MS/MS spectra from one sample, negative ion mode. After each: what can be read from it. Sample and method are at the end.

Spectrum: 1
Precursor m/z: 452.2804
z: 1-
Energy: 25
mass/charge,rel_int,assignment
112.9851,4,
152.9954,2,
164.9290,3,
216.9121,4,
224.0698,9,C7H15NO5P-
227.2019,100,C14H27O2-
241.2860,2,
452.2803,30,C21H43NO7P- (precursor)
Call: Likely formula C21H44NO7P ([M-H]-, ion C21H43NO7P-). RT = 1.4 min.
Possible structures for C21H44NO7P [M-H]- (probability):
  30% CCCCCCCCCCCCCC(=O)OCC(O)COP(=O)(O)OCCN(C)C
  70% none of these

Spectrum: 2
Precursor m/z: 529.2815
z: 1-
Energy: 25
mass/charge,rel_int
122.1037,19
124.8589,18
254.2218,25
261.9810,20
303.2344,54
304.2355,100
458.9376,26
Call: Ion formula probably C30H41O8-. A better scan would help confirm this. Much of the strong signal is not assigned to this ion. RT = 1.4 min

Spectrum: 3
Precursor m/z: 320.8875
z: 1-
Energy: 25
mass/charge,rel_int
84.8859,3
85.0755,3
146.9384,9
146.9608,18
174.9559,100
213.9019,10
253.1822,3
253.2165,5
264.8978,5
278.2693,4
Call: Reads as inorganic or metal-containing ion. RT = 1.4 min

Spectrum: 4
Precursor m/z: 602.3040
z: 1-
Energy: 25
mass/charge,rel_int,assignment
82.9717,37,
204.0796,32,
214.0902,100,
254.7775,35,
283.2458,49,
327.2333,85,C22H31O2-
552.3096,94,C29H47NO7P- (CH3Cl lost)
Call: A weak lead: LPC 22:6, C30H50NO7P, [M+Cl]-. A better scan would help confirm this. RT = 1.4 min

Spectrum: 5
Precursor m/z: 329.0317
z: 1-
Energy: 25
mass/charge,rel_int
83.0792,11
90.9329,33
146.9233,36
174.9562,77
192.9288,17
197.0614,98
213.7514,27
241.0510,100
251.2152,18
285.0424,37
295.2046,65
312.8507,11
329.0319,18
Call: Likely formula C16H10O8 ([M-H]-, ion C16H9O8-). Much of the strong signal is not assigned to this ion. RT = 1.4 min

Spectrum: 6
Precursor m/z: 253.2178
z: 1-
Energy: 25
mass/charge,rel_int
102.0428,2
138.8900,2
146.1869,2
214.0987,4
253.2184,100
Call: Ion formula probably C16H29O2-. A better scan would help confirm this. RT = 1.4 min

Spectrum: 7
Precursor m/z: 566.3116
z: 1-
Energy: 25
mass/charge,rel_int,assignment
84.0628,4,
118.8438,4,
119.0216,4,
150.9903,4,
168.0424,5,
253.2182,100,C16H29O2-
261.7669,4,
270.0757,5,C8H17NO7P-
294.8863,6,
336.3592,4,
398.4856,5,
506.2893,31,C24H45NO8P- (C2H4O2 lost)
Call: Ion formula probably C26H49NO10P-. A better scan would help confirm this. RT = 1.4 min

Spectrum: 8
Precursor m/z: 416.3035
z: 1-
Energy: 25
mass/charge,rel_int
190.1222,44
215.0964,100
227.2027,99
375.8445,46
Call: Ion formula probably C22H42NO6-. A better scan would help confirm this. RT = 1.4 min

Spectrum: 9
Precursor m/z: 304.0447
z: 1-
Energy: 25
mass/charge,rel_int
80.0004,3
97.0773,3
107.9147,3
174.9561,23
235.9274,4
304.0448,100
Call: Reads as inorganic or metal-containing ion. RT = 1.4 min

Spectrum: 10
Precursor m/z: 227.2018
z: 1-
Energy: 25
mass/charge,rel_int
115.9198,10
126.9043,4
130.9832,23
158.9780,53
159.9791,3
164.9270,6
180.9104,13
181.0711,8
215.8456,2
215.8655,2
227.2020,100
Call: The ion is C14H27O2-. May be an in-source fragment. The spectrum may be mixed. RT = 1.4 min

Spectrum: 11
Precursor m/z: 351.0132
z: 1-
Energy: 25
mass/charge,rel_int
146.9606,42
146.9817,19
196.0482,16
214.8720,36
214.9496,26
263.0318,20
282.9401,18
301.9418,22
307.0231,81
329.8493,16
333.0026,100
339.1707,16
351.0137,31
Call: The ion is C16H8NaO8-. This ion alone may not settle the call. RT = 1.4 min

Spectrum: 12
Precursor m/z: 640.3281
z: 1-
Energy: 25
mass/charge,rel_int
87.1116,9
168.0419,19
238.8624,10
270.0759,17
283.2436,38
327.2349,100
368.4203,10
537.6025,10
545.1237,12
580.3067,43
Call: Losses from the precursor: C2H4O2 to 580.3067. Formula: undetermined. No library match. RT = 1.4 min

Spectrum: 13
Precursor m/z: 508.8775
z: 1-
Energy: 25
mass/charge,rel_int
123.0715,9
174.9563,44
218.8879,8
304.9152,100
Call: Reads as inorganic or metal-containing ion. RT = 1.4 min

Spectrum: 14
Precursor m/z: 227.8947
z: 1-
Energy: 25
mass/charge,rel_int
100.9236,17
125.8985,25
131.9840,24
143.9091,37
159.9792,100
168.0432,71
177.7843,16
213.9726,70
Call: Reads as inorganic or metal-containing ion. The spectrum may be mixed. RT = 1.4 min

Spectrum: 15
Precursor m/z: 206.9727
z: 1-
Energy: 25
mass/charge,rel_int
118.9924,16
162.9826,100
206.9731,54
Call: Reads as inorganic or metal-containing ion. A better scan would help confirm this. RT = 1.5 min

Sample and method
Sample origin: Homo sapiens
Mass spectrometer: ABI Sciex 6600 TripleTOF
Study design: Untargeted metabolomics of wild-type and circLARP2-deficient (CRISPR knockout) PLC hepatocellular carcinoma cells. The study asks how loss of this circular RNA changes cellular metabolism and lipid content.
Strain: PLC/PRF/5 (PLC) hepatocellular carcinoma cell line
Material: Cultured cells
Genotype: wild type
Run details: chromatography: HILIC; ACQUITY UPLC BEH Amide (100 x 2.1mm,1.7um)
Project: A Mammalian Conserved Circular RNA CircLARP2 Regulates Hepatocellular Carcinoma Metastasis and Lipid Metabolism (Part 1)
